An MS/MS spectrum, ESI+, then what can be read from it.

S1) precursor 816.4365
strong (>30%): 193.1222 [C12H17O2+] 772.4462 [C39H66NO14+ loss of CO2] 816.4367 [C40H66NO16+ (precursor)]
medium (5-30%): 73.0291 [C3H5O2+] 81.0704 [C6H9+] 85.0287 [C4H5O2+] 119.0855 [C9H11+] 121.1012 [C9H13+] 127.0390 [C6H7O3+] 217.1574 329.2467 [C22H33O2+] 331.2630 [C22H35O2+] 390.3368 [C25H44NO2+] 730.4338
Interpretation: Ion formula probably C40H66NO16+. A better scan would help confirm this. Eluted at 5.8 min.

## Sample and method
Organism: Capsicum annuum
Mass spectrometer: Orbitrap Fusion
Setting: botanical garden, adult live plants
Material: flower
Project: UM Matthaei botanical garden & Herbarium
